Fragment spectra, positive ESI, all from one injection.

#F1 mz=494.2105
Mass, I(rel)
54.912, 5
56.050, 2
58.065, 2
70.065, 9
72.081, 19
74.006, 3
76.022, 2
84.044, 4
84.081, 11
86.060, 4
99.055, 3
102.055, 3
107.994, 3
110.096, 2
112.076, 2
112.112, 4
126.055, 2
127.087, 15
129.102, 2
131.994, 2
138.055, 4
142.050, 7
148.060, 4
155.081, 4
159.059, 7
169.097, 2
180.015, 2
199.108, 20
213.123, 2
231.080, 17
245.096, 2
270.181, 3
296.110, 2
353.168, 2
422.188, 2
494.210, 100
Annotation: Small ions: 112.112 C7H14N+, 102.055 C4H8NO2+, 86.060 C4H8NO+, 84.081 C5H10N+, 72.081 C4H10N+, 70.065 C4H8N+, 58.065 C3H8N+, 56.050 C3H6N+. tR 1.2 min.

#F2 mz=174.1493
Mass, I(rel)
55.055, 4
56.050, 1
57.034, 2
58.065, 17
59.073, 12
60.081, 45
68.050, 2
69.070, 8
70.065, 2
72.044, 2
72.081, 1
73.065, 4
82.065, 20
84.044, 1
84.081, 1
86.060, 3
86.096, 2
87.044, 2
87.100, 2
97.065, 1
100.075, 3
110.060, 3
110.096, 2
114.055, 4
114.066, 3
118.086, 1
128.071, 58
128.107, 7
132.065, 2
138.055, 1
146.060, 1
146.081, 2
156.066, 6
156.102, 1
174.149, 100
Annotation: Composition C9H20NO2+; not identified further. Class: Carboxylic acids and derivatives. Confidence 1.00. tR 1.2 min.
Fragment ions: 55.055 C4H7+ | 58.065 C3H8N+ | 60.081 C3H10N+ | 69.070 C5H9+ | 70.065 C4H8N+ | 73.065 C4H9O+ | 82.065 C5H8N+ loss of C4H12O2 | 86.060 C4H8NO+ loss of C5H12O | 87.044 C4H7O2+ loss of C5H13N | 100.075 C5H10NO+ loss of C4H10O | 128.107 C7H14NO+ loss of C2H6O | 174.149 C9H20NO2+ precursor
Structure candidates for C9H19NO2 [M+H]+, most likely first: 3-methyl-2-(trimethylammonio)pentanoate, CCC(C)C(C(=O)[O-])[N+](C)(C)C (0.17) | [(1S)-1-carboxy-3-methylbutyl]-trimethylazanium, CC(C)CC(C(=O)[O-])[N+](C)(C)C (0.11) | not listed (0.72)

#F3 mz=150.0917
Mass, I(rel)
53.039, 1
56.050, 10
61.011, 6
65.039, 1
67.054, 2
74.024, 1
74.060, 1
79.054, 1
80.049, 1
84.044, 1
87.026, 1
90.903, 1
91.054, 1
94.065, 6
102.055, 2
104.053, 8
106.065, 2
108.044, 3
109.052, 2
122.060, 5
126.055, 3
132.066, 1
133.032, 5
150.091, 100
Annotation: Best ion formula, uncertain: C9H12NO+. This spectrum alone may not be enough to confirm it. Confidence 0.64. tR 1.1 min.
Fragment ions: 53.039 C4H5+ loss of C5H7NO | 56.050 C3H6N+ loss of C6H6O | 65.039 C5H5+ loss of C4H7NO | 67.054 C5H7+ loss of C4H5NO | 74.060 C3H8NO+ loss of C6H4 | 79.054 C6H7+ loss of C3H5NO | 80.049 C5H6N+ loss of C4H6O | 84.044 C4H6NO+ loss of C5H6 | 91.054 C7H7+ loss of C2H5NO | 94.065 C6H8N+ loss of C3H4O | 106.065 C7H8N+ loss of C2H4O | 108.044 C6H6NO+ loss of C3H6 | 122.060 C7H8NO+ loss of C2H4 | 150.091 C9H12NO+ precursor

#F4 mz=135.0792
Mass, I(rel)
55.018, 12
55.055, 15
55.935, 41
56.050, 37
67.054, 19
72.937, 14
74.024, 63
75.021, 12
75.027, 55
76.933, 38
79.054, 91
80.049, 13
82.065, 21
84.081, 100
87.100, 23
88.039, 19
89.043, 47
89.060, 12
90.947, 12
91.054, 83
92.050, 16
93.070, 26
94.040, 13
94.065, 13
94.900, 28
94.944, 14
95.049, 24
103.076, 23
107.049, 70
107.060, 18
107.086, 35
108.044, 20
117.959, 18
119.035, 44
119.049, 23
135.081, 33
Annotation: Mass differences fit C2H4 to 107.049, C2H2O to 93.070. Small ions: 55.055 C4H7+, 55.018 C3H3O+. tR 1.0 min.

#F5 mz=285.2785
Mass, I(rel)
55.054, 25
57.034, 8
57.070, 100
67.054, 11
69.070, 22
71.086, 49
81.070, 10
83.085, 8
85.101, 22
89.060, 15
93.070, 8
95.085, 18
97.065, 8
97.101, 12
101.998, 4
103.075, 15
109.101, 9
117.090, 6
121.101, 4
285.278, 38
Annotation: Tentatively stearic acid, CCCCCCCCCCCCCCCCCC(=O)O or a related isomer (C18H36O2, [M+H]+). Class: Fatty Acyls. Confidence 0.52. tR 1.0 min.
Fragment ions: 55.054 C4H7+ | 57.034 C3H5O+ | 57.070 C4H9+ | 67.054 C5H7+ | 69.070 C5H9+ | 71.086 C5H11+ | 81.070 C6H9+ | 83.085 C6H11+ | 85.101 C6H13+ | 93.070 C7H9+ | 95.085 C7H11+ | 97.065 C6H9O+ | 97.101 C7H13+ | 103.075 C5H11O2+ | 109.101 C8H13+ | 117.090 C6H13O2+ | 121.101 C9H13+ | 285.278 C18H37O2+ precursor
Structure candidates for C18H36O2 [M+H]+, most likely first: stearic acid, CCCCCCCCCCCCCCCCCC(=O)O (0.52) | ethyl hexadecanoate, CCCCCCCCCCCCCCCC(=O)OCC (0.06) | not listed (0.42)

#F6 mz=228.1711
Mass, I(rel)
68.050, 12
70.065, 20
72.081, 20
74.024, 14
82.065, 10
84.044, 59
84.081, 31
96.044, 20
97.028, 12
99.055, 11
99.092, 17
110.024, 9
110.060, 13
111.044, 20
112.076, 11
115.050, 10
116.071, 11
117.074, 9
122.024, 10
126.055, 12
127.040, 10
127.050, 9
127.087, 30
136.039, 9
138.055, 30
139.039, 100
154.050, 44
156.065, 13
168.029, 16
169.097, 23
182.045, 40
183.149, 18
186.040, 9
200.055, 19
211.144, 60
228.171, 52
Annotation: Best ion formula, uncertain: C11H22N3O2+. This spectrum alone may not be enough to confirm it. Confidence 0.80. tR 1.2 min.
Fragment ions: 68.050 C4H6N+ | 70.065 C4H8N+ | 72.081 C4H10N+ | 74.024 C2H4NO2+ | 82.065 C5H8N+ | 84.044 C4H6NO+ | 84.081 C5H10N+ | 96.044 C5H6NO+ | 97.028 C5H5O2+ | 99.055 C4H7N2O+ | 99.092 C5H11N2+ | 110.024 C5H4NO2+ | 110.060 C6H8NO+ | 111.044 C6H7O2+ | 112.076 C6H10NO+ | 115.050 C4H7N2O2+ | 116.071 C5H10NO2+ | 122.024 C6H4NO2+ | 126.055 C6H8NO2+ | 127.050 C5H7N2O2+ | 127.087 C6H11N2O+ | 169.097 C8H13N2O2+ loss of C3H9N | 183.149 C10H19N2O+ loss of CH3NO | 211.144 C11H19N2O2+ loss of NH3 | 228.171 C11H22N3O2+ precursor

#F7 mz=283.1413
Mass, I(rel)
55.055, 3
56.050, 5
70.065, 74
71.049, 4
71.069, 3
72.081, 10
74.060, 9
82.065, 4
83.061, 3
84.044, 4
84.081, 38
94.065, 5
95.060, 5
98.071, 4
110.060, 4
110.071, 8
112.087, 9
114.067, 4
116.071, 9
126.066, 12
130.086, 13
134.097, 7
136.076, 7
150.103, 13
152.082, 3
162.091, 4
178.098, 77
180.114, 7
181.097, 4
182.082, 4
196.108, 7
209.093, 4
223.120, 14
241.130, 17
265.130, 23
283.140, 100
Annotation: Best ion formula, uncertain: C12H19N4O4+. Confidence 0.74. tR 1.1 min.
Fragment ions: 55.055 C4H7+ | 56.050 C3H6N+ | 70.065 C4H8N+ | 71.049 C4H7O+ | 72.081 C4H10N+ | 74.060 C3H8NO+ | 82.065 C5H8N+ | 83.061 C4H7N2+ | 84.044 C4H6NO+ | 84.081 C5H10N+ | 94.065 C6H8N+ | 95.060 C5H7N2+ | 98.071 C4H8N3+ | 110.060 C6H8NO+ | 110.071 C5H8N3+ | 112.087 C5H10N3+ | 114.067 C4H8N3O+ | 116.071 C5H10NO2+ | 126.066 C5H8N3O+ | 130.086 C6H12NO2+ | 134.097 C9H12N+ | 136.076 C8H10NO+ | 150.103 C8H12N3+ | 162.091 C10H12NO+ | 178.098 C9H12N3O+ | 180.114 C9H14N3O+ | 181.097 C9H13N2O2+ | 182.082 C9H12NO3+ | 196.108 C9H14N3O2+ loss of C3H5NO2 | 209.093 C10H13N2O3+ loss of C2H6N2O | 223.120 C10H15N4O2+ loss of C2H4O2 | 241.130 C10H17N4O3+ loss of C2H2O | 265.130 C12H17N4O3+ loss of H2O | 283.140 C12H19N4O4+ precursor

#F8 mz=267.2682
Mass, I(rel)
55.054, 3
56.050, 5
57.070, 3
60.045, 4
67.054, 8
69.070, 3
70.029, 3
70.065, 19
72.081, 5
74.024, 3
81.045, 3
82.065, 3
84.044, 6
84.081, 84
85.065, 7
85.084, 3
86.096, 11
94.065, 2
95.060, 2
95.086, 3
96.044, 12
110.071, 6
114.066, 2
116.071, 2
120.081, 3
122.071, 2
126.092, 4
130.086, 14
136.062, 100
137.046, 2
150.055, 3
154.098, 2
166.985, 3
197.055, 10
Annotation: Not annotated. tR 1.0 min.

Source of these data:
Organism or sample type: Mus musculus
Instrument: Q Exactive
Run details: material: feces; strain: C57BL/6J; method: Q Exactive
Data set: Hyperglycemic Gut Antibiotic Resilience
Accession: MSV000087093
